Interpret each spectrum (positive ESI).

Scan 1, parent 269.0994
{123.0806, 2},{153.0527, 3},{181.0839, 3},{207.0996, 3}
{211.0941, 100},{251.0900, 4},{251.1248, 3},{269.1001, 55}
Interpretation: Ion formula probably C11H18NaO6+. The call may need more than this one scan. (p = 0.67). Retention 3.0 min.
Fragment ions: 211.0941 = C9H16NaO4+; 269.1001 = C11H18NaO6+ precursor

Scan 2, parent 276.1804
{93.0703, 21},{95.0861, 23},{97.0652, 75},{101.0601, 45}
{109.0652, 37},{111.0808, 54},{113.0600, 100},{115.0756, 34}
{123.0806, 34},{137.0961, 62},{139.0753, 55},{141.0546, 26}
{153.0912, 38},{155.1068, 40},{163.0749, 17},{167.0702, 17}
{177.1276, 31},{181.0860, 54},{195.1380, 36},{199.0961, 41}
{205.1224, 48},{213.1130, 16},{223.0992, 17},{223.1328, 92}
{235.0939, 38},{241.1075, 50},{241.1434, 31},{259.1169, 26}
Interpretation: Likely formula C13H22O5 ([M+NH4]+, ion C13H26NO5+). (p = 0.88). Retention 4.3 min.
Fragment ions: 93.0703 = C7H9+; 95.0861 = C7H11+; 97.0652 = C6H9O+; 101.0601 = C5H9O2+; 109.0652 = C7H9O+; 111.0808 = C7H11O+; 113.0600 = C6H9O2+; 115.0756 = C6H11O2+; 139.0753 = C8H11O2+; 141.0546 = C7H9O3+; 155.1068 = C9H15O2+; 163.0749 = C10H11O2+; 177.1276 = C12H17O+; 181.0860 = C10H13O3+; 195.1380 = C12H19O2+; 199.0961 = C10H15O4+; 205.1224 = C13H17O2+; 213.1130 = C11H17O4+; 223.1328 = C13H19O3+; 241.1434 = C13H21O4+

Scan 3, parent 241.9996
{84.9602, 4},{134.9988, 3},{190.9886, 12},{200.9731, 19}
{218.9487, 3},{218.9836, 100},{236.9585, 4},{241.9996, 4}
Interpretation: Likely inorganic or metal-containing ion. (p = 0.80). Retention 0.5 min.

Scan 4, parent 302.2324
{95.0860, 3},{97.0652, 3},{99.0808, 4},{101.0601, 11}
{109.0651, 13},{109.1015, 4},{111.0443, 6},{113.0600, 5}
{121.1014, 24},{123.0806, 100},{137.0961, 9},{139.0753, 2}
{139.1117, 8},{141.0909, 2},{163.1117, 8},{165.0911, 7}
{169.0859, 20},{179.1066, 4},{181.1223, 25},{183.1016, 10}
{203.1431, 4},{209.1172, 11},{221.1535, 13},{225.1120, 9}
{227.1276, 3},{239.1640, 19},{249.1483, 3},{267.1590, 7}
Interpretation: Ion formula probably C16H32NO4+. (p = 0.84). Retention 6.7 min.
Fragment ions: 99.0808 = C6H11O+; 101.0601 = C5H9O2+; 109.0651 = C7H9O+; 111.0443 = C6H7O2+; 113.0600 = C6H9O2+; 139.1117 = C9H15O+; 163.1117 = C11H15O+; 165.0911 = C10H13O2+; 221.1535 = C14H21O2+; 239.1640 = C14H23O3+

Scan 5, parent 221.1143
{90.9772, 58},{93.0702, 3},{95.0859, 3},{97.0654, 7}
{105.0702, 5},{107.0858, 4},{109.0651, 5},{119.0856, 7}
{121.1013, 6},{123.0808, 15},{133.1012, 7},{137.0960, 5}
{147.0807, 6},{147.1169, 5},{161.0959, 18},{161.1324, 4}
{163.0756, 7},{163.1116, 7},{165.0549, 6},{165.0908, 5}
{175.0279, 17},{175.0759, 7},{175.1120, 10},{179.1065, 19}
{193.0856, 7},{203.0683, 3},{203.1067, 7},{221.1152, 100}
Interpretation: Ion formula probably C11H18NaO3+. This scan alone may not settle the call. Retention 5.3 min.

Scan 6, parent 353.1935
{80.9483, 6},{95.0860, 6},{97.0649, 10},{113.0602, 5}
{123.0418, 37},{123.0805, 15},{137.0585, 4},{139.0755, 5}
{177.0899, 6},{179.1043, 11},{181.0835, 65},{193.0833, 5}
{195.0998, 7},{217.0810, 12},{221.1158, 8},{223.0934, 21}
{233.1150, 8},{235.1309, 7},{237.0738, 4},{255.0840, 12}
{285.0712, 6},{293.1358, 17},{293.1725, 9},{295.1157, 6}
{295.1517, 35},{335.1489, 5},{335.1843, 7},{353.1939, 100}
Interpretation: Likely formula C17H30O6 ([M+Na]+, ion C17H30NaO6+). (p = 0.83). Retention 5.8 min.
Fragment ions: 95.0860 = C7H11+; 97.0649 = C6H9O+; 113.0602 = C6H9O2+; 123.0418 = C5H8NaO2+; 137.0585 = C6H10NaO2+; 139.0755 = C8H11O2+; 177.0899 = C9H14NaO2+; 179.1043 = C9H16NaO2+; 181.0835 = C8H14NaO3+; 193.0833 = C9H14NaO3+; 195.0998 = C9H16NaO3+; 221.1158 = C11H18NaO3+; 223.0934 = C10H16NaO4+; 233.1150 = C12H18NaO3+; 235.1309 = C12H20NaO3+; 237.0738 = C10H14NaO5+; 255.0840 = C10H16NaO6+; 293.1358 = C14H22NaO5+; 293.1725 = C15H26NaO4+; 295.1157 = C13H20NaO6+; 295.1517 = C14H24NaO5+; 335.1843 = C17H28NaO5+; 353.1939 = C17H30NaO6+ precursor

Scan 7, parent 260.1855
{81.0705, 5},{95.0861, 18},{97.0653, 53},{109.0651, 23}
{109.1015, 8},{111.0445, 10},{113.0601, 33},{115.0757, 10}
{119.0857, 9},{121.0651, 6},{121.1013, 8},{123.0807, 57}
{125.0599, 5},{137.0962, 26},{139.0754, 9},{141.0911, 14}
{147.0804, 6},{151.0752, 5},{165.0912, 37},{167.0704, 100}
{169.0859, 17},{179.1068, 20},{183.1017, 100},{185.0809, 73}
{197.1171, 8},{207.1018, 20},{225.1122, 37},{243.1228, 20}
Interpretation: Likely formula C13H22O4 ([M+NH4]+, ion C13H26NO4+). (p = 0.98). Retention 4.7 min.
Fragment ions: 81.0705 = C6H9+; 95.0861 = C7H11+; 97.0653 = C6H9O+; 109.0651 = C7H9O+; 109.1015 = C8H13+; 111.0445 = C6H7O2+; 113.0601 = C6H9O2+; 115.0757 = C6H11O2+; 119.0857 = C9H11+; 121.0651 = C8H9O+; 125.0599 = C7H9O2+; 139.0754 = C8H11O2+; 141.0911 = C8H13O2+; 147.0804 = C10H11O+; 165.0912 = C10H13O2+; 179.1068 = C11H15O2+; 183.1017 = C10H15O3+; 197.1171 = C11H17O3+

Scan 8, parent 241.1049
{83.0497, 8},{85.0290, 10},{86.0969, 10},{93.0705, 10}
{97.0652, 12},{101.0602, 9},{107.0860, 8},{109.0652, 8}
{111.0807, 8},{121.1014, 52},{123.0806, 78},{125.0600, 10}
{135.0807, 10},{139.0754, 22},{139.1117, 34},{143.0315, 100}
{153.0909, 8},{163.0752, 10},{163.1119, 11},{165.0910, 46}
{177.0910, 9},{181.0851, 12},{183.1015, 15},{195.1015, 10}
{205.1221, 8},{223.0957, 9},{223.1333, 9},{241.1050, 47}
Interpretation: Ion formula probably C10H18NaO5+. The call may need more than this one scan. (p = 0.52). Retention 3.5 min.
Fragment ions: 83.0497 = C5H7O+; 85.0290 = C4H5O2+; 93.0705 = C7H9+; 97.0652 = C6H9O+; 101.0602 = C5H9O2+; 107.0860 = C8H11+; 109.0652 = C7H9O+; 111.0807 = C7H11O+; 125.0600 = C7H9O2+; 135.0807 = C9H11O+; 139.0754 = C8H11O2+; 139.1117 = C9H15O+; 143.0315 = C4H8NaO4+; 153.0909 = C9H13O2+; 163.0752 = C10H11O2+; 165.0910 = C10H13O2+; 181.0851 = C8H14NaO3+; 183.1015 = C10H15O3+; 223.0957 = C10H16NaO4+; 241.1050 = C10H18NaO5+ precursor

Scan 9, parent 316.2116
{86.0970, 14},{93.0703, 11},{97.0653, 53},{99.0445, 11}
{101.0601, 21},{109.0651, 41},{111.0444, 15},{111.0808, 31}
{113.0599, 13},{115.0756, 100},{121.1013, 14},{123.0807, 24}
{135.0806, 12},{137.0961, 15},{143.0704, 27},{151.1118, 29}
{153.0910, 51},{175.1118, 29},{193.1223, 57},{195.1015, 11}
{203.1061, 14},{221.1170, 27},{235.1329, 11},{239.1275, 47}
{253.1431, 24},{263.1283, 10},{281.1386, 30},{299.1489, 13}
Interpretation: Ion formula probably C16H30NO5+. (p = 0.84). Retention 5.8 min.
Fragment ions: 93.0703 = C7H9+; 97.0653 = C6H9O+; 99.0445 = C5H7O2+; 101.0601 = C5H9O2+; 109.0651 = C7H9O+; 111.0444 = C6H7O2+; 111.0808 = C7H11O+; 113.0599 = C6H9O2+; 115.0756 = C6H11O2+; 135.0806 = C9H11O+; 143.0704 = C7H11O3+; 151.1118 = C10H15O+; 153.0910 = C9H13O2+; 203.1061 = C13H15O2+; 221.1170 = C13H17O3+; 235.1329 = C14H19O3+; 239.1275 = C13H19O4+; 253.1431 = C14H21O4+

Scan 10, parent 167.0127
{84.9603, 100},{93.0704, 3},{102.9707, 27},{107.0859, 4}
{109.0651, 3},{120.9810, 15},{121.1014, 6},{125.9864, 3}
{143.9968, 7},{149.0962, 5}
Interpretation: Likely inorganic or metal-containing ion. (p = 0.80). Retention 2.9 min.

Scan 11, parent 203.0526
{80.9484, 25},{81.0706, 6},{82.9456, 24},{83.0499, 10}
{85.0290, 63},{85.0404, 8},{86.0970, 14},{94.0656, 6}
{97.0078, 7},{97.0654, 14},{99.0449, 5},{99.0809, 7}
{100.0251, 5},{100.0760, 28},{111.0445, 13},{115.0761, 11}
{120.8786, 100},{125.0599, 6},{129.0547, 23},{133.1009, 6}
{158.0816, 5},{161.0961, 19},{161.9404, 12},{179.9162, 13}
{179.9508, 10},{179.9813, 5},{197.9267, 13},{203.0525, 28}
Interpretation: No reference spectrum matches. No confident formula. Retention 0.6 min.

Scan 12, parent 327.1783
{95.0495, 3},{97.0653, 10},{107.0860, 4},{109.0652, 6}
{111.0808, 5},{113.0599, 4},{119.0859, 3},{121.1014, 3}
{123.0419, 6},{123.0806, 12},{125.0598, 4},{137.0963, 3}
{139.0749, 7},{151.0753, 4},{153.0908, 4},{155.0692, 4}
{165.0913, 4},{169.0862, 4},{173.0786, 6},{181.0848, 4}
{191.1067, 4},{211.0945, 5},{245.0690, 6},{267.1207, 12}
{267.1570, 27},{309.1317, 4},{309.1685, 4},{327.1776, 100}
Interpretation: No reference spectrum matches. Ranked ion formulas (unconfirmed): C15H28NaO6+, score 0.24. Neutral losses: H2O to 309.1685, C2H4O2 to 267.1570. Low-mass fragments fit 119.0859 C9H11+, 107.0860 C8H11+. Retention 5.2 min.

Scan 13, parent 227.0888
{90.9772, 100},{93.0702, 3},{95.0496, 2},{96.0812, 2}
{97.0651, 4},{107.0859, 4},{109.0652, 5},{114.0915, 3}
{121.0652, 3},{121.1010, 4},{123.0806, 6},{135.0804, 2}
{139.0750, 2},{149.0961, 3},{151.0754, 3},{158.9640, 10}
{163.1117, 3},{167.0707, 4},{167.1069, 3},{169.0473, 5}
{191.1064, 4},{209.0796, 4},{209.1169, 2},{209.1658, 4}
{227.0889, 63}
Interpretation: Ion formula probably C9H16NaO5+. The call may need more than this one scan. Some main peaks are unassigned, so the spectrum may be mixed. Retention 2.2 min.

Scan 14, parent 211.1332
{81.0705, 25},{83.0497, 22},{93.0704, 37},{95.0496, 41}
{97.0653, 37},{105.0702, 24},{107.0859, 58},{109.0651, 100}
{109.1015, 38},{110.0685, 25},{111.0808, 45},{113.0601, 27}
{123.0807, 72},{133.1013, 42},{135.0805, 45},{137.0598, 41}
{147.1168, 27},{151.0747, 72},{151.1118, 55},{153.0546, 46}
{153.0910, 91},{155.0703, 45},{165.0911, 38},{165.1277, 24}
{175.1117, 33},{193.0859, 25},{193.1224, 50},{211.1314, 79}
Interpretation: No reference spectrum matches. No confident formula. Neutral losses: H2O to 193.1224, C2H6O to 165.0911, C4H8 to 155.0703, C2H4O2 to 151.1118. Low-mass fragments fit 147.1168 C11H15+, 133.1013 C10H13+, 109.1015 C8H13+, 107.0859 C8H11+, 105.0702 C8H9+, 93.0704 C7H9+, 83.0497 C5H7O+, 81.0705 C6H9+. Retention 4.0 min.

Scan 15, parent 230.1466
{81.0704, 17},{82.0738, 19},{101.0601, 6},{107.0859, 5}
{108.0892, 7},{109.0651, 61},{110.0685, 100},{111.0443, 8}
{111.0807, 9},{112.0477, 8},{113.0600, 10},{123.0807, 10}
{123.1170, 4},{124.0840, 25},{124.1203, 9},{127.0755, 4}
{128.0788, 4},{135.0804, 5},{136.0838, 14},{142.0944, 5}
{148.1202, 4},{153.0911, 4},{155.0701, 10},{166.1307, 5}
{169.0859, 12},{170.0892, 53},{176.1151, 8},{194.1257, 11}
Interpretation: Ion formula C12H21O4+; adduct and structure open. What was isolated is the M+1 isotope of that ion. Retention 5.1 min.

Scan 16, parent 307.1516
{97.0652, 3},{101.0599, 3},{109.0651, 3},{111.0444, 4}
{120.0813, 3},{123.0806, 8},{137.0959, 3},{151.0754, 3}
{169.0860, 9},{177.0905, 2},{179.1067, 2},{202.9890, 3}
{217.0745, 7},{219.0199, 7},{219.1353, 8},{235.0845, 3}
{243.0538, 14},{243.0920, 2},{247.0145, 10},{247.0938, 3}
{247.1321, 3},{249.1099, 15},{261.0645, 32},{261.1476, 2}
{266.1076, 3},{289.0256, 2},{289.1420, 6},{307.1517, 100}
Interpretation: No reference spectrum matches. No confident formula. Neutral losses: H2O to 289.1420. Low-mass fragments fit 120.0813 C8H10N+. Retention 6.0 min.

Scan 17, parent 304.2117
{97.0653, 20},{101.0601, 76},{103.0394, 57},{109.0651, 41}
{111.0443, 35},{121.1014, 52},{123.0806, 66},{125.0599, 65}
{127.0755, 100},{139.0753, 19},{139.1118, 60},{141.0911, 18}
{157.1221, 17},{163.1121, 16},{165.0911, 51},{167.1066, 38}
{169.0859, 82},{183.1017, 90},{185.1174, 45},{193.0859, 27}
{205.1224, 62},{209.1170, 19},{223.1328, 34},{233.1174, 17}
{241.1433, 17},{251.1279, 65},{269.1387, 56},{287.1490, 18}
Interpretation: Ion formula probably C15H30NO5+. (p = 0.64). Retention 3.6 min.
Fragment ions: 97.0653 = C6H9O+; 101.0601 = C5H9O2+; 103.0394 = C4H7O3+; 109.0651 = C7H9O+; 111.0443 = C6H7O2+; 125.0599 = C7H9O2+; 127.0755 = C7H11O2+; 139.0753 = C8H11O2+; 139.1118 = C9H15O+; 141.0911 = C8H13O2+; 157.1221 = C9H17O2+; 163.1121 = C11H15O+; 165.0911 = C10H13O2+; 167.1066 = C10H15O2+; 185.1174 = C10H17O3+; 205.1224 = C13H17O2+; 209.1170 = C12H17O3+; 223.1328 = C13H19O3+; 241.1433 = C13H21O4+

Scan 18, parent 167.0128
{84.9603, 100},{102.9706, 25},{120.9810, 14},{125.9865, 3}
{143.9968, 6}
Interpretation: Likely inorganic or metal-containing ion. (p = 0.80). Retention 1.4 min.

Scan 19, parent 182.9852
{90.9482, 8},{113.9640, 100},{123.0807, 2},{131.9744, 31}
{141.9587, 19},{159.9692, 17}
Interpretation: Likely inorganic or metal-containing ion. (p = 0.80). Retention 0.5 min.

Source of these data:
Instrument: Q Exactive
Method: IODA acquisition, positive mode
Run type: blank
Data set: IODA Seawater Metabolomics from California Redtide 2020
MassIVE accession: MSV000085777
